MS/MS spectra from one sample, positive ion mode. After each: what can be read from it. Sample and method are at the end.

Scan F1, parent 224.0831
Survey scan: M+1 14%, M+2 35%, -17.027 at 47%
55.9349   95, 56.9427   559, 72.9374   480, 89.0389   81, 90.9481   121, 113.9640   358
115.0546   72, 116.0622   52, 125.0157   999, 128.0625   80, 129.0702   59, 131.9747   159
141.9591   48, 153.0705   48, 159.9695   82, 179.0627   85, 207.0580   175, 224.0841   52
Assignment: The ion is C12H15ClNO+. Some main peaks are unassigned, so the spectrum may be mixed. Retention time: 853 s. Collision energy 53.

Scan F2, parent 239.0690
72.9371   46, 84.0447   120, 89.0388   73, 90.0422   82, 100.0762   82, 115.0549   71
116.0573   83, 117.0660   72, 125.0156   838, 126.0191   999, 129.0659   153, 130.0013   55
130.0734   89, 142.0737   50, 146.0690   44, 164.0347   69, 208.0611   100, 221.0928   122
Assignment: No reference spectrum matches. No formula scored well. The spectrum may be mixed. Retention time: 857 s. Collision energy 53.

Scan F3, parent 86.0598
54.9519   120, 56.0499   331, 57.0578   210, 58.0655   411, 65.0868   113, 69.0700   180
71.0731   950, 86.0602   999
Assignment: Ion C4H8NO+, likely [M+H]+ of C4H7NO; structure open. The spectrum may be mixed. Retention time: 860 s. Collision energy 53.

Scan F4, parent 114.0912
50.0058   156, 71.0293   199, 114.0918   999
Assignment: The ion is C6H12NO+. This scan alone may not settle the call. The spectrum may be mixed. Retention time: 864 s. Collision energy 53.

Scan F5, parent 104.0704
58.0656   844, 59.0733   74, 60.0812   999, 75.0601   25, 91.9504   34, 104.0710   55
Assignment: Ion C4H10NO2+, likely [M+H]+ of C4H9NO2; structure open. The spectrum may be mixed. Retention time: 870 s. Collision energy 53.
Peak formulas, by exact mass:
58.0656 = C3H8N+ (loss of CH2O2)
60.0812 = C3H10N+ (loss of CO2)
104.0710 = C4H10NO2+ (precursor)

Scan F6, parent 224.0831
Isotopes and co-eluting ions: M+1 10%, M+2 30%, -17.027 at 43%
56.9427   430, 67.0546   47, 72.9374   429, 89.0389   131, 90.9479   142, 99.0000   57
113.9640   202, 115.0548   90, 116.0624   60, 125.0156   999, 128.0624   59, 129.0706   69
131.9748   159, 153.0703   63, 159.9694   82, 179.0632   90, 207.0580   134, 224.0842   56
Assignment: The ion is C12H15ClNO+. Some main peaks are unassigned, so the spectrum may be mixed. Retention time: 876 s. Collision energy 53.

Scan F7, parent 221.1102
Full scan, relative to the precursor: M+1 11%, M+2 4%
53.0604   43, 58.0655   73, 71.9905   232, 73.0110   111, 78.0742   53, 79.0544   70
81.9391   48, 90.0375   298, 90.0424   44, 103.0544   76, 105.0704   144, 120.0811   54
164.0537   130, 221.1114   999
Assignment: [M+H]+ of C12H16N2S; best candidate, uncertain: Xylazine, Cc1cccc(C)c1NC1=NCCCS1. Likely class: Benzene and substituted derivatives. Retention time: 876 s. Collision energy 53.
Peak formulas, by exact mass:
58.0655 = C3H8N+
71.9905 = C2H2NS+
73.0110 = C3H5S+
79.0544 = C6H7+
90.0375 = C3H8NS+
103.0544 = C8H7+
105.0704 = C8H9+
120.0811 = C8H10N+
164.0537 = C9H10NS+ (loss of C3H7N)
221.1114 = C12H17N2S+ (precursor)
Ranked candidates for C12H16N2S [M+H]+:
0.51 Xylazine, Cc1cccc(C)c1NC1=NCCCS1
0.49 something else

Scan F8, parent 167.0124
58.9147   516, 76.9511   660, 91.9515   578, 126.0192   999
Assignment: Reads as inorganic or metal-containing ion. The spectrum may be mixed. Retention time: 907 s. Collision energy 53.

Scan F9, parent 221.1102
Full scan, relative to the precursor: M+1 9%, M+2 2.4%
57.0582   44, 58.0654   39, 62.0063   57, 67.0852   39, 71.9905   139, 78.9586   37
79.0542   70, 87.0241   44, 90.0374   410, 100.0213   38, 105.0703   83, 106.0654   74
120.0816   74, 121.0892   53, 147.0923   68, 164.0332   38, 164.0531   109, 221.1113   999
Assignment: [M+H]+ of C12H16N2S; best candidate, uncertain: Xylazine, Cc1cccc(C)c1NC1=NCCCS1. Likely class: Benzene and substituted derivatives. Retention time: 923 s. Collision energy 53.
Peak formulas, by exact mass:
58.0654 = C3H8N+
62.0063 = CH4NS+
71.9905 = C2H2NS+
79.0542 = C6H7+
90.0374 = C3H8NS+
100.0213 = C4H6NS+
105.0703 = C8H9+
106.0654 = C7H8N+
120.0816 = C8H10N+
121.0892 = C8H11N+•
147.0923 = C9H11N2+ (loss of C3H6S)
164.0531 = C9H10NS+ (loss of C3H7N)
221.1113 = C12H17N2S+ (precursor)
Ranked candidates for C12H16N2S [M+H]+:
0.62 Xylazine, Cc1cccc(C)c1NC1=NCCCS1
0.38 something else

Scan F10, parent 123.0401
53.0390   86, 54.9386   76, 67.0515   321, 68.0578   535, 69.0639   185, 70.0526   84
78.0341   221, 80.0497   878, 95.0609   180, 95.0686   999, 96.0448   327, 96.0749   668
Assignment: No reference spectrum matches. No formula scored well. The spectrum may be mixed. Retention time: 946 s. Collision energy 53.

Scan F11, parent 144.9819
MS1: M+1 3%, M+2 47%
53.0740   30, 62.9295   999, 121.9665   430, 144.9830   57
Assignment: Reads as inorganic or metal-containing ion. This scan alone may not settle the call. Retention time: 959 s. Collision energy 53.

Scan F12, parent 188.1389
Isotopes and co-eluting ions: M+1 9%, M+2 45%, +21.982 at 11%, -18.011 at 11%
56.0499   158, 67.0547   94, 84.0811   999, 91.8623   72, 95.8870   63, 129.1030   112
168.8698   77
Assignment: Ion C8H18N3O2+, likely [M+H]+ of C8H17N3O2; structure open. Likely class: Carboxylic acids and derivatives. Retention time: 959 s. Collision energy 53.
Peak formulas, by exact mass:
56.0499 = C3H6N+
67.0547 = C5H7+
84.0811 = C5H10N+
129.1030 = C6H13N2O+ (loss of C2H5NO)

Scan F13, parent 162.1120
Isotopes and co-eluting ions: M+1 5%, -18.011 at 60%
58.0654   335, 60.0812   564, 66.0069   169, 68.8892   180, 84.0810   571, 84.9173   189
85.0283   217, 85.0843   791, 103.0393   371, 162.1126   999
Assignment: The ion is C7H16NO3+. Retention time: 976 s. Collision energy 53.
Peak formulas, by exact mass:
58.0654 = C3H8N+
60.0812 = C3H10N+
84.0810 = C5H10N+ (loss of C2H6O3)
85.0283 = C4H5O2+ (loss of C3H11NO)
103.0393 = C4H7O3+ (loss of C3H9N)
162.1126 = C7H16NO3+ (precursor)

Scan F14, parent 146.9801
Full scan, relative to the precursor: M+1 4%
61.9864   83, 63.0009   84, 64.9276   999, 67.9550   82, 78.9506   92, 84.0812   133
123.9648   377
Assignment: Reads as inorganic or metal-containing ion. Retention time: 979 s. Collision energy 53.

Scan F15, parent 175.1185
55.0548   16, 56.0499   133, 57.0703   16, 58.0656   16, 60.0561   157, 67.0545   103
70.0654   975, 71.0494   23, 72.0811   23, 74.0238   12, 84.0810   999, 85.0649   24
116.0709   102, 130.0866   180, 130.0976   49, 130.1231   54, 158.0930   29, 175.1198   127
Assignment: [M+H]+ of C6H14N4O2; best candidate, uncertain: Arginine, NC(N)=NCCCC(N)C(=O)O. This scan alone may not settle the call. The spectrum may be mixed. Retention time: 982 s. Collision energy 53.
Peak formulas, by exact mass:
56.0499 = C3H6N+
70.0654 = C4H8N+
84.0810 = C5H10N+ (loss of CH5N3O2)
116.0709 = C5H10NO2+ (loss of CH5N3)
130.0976 = C5H12N3O+ (loss of CH3NO)
175.1198 = C6H15N4O2+ (precursor)
Ranked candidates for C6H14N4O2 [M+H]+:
0.55 Arginine, NC(N)=NCCCC(N)C(=O)O
0.45 something else

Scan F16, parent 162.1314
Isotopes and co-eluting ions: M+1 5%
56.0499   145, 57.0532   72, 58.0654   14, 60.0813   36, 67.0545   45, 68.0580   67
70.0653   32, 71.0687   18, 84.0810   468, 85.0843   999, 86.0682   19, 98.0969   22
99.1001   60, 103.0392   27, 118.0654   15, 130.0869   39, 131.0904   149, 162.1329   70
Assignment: The ion is C7H17N2O2+. The selected precursor is its M+1 isotope peak. Retention time: 982 s. Collision energy 53.

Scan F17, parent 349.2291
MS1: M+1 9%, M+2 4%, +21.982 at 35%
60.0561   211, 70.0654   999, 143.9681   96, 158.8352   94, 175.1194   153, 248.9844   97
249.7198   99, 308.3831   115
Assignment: Likely Arginine, NC(N)=NCCCC(N)C(=O)O (C6H14N4O2, [2M+H]+). Likely class: Carboxylic acids and derivatives. This ion alone may not settle the call. Retention time: 989 s. Collision energy 53.
Peak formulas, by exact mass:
70.0654 = C4H8N+
175.1194 = C6H15N4O2+

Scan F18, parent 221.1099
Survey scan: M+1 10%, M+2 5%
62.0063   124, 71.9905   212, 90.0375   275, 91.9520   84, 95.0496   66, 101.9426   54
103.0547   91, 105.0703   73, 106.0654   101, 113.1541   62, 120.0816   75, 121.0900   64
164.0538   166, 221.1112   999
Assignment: [M+H]+ of C12H16N2S; best candidate, uncertain: Xylazine, Cc1cccc(C)c1NC1=NCCCS1. Likely class: Benzene and substituted derivatives. Retention time: 992 s. Collision energy 53.
Peak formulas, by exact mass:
62.0063 = CH4NS+
71.9905 = C2H2NS+
90.0375 = C3H8NS+
103.0547 = C8H7+
105.0703 = C8H9+
106.0654 = C7H8N+
120.0816 = C8H10N+
164.0538 = C9H10NS+ (loss of C3H7N)
221.1112 = C12H17N2S+ (precursor)
Ranked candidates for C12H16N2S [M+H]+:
0.63 Xylazine, Cc1cccc(C)c1NC1=NCCCS1
0.37 something else

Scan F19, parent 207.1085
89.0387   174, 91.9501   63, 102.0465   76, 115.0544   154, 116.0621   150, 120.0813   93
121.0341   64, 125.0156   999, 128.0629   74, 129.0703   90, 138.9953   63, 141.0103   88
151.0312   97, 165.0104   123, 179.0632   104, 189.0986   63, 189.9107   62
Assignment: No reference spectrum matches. No formula scored well. The spectrum may be mixed. Retention time: 992 s. Collision energy 53.

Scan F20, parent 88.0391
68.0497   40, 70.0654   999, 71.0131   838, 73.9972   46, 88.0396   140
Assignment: The ion is C3H6NO2+. The spectrum may be mixed. Retention time: 1005 s. Collision energy 53.

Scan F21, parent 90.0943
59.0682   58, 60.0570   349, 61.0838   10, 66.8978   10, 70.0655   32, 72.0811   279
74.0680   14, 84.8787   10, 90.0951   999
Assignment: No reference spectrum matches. No formula scored well. The spectrum may be mixed. Retention time: 1015 s. Collision energy 53.

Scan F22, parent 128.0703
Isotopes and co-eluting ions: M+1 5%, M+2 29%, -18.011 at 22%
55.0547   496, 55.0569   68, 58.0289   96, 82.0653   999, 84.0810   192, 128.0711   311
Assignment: Ion C6H10NO2+, likely [M+H]+ of C6H9NO2; structure open. Likely class: Carboxylic acids and derivatives. Retention time: 1018 s. Collision energy 53.
Peak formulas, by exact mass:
55.0547 = C4H7+ (loss of C2H3NO2)
58.0289 = C2H4NO+ (loss of C4H6O)
82.0653 = C5H8N+ (loss of CH2O2)
84.0810 = C5H10N+ (loss of CO2)
128.0711 = C6H10NO2+ (precursor)
Ranked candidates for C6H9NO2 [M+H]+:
0.24 2,3,4,5-tetrahydropyridine-2-carboxylic acid, O=C(O)C1CCCC=N1
0.08 4-Methylene-proline, C=C1CNC(C(=O)O)C1
0.06 O=C(O)C1=NCCCC1
0.03 Baikiain, O=C(O)C1CC=CCN1
0.59 something else

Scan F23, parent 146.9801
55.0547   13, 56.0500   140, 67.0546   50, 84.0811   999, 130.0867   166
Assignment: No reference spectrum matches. No formula scored well. The spectrum may be mixed. Retention time: 1022 s. Collision energy 53.

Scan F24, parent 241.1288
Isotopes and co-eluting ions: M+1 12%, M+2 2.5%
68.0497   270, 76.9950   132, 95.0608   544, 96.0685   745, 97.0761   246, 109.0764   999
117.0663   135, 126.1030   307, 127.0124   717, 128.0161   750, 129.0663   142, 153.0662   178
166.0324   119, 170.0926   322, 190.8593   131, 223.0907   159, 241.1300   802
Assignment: [M+H]+ of C10H16N4O3; best candidate, uncertain: Anserine, Cn1cncc1CC(NC(=O)CCN)C(=O)O. Likely class: Carboxylic acids and derivatives. Retention time: 1025 s. Collision energy 53.
Peak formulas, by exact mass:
68.0497 = C4H6N+
95.0608 = C5H7N2+
97.0761 = C5H9N2+
109.0764 = C6H9N2+
117.0663 = C4H9N2O2+
126.1030 = C6H12N3+
129.0663 = C5H9N2O2+
153.0662 = C7H9N2O2+ (loss of C3H8N2O)
170.0926 = C7H12N3O2+ (loss of C3H5NO)
241.1300 = C10H17N4O3+ (precursor)
Ranked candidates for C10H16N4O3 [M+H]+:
0.64 Anserine, Cn1cncc1CC(NC(=O)CCN)C(=O)O
0.04 CC(NC(=O)C(N)Cc1cncn1C)C(=O)O
0.03 CC(N)C(=O)NC(Cc1cncn1C)C(=O)O
0.29 something else

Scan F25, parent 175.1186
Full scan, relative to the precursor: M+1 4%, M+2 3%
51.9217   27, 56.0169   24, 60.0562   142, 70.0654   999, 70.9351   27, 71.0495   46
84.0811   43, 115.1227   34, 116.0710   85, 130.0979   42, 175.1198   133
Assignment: Likely Arginine, NC(N)=NCCCC(N)C(=O)O (C6H14N4O2, [M+H]+). Likely class: Carboxylic acids and derivatives. Retention time: 1028 s. Collision energy 53.
Peak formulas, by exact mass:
70.0654 = C4H8N+
71.0495 = C4H7O+
84.0811 = C5H10N+ (loss of CH5N3O2)
116.0710 = C5H10NO2+ (loss of CH5N3)
130.0979 = C5H12N3O+ (loss of CH3NO)
175.1198 = C6H15N4O2+ (precursor)
Ranked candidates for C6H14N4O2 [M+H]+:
0.82 Arginine, NC(N)=NCCCC(N)C(=O)O
0.18 something else

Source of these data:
Species: Rattus norvegicus
Instrument: Thermo Q Exactive Orbitrap
Sample: treatment: fluoxetine; material: serum; health: control (group housed); time: 3 weeks treatment; dose: 15 mg/kg/day; group: Control
Project: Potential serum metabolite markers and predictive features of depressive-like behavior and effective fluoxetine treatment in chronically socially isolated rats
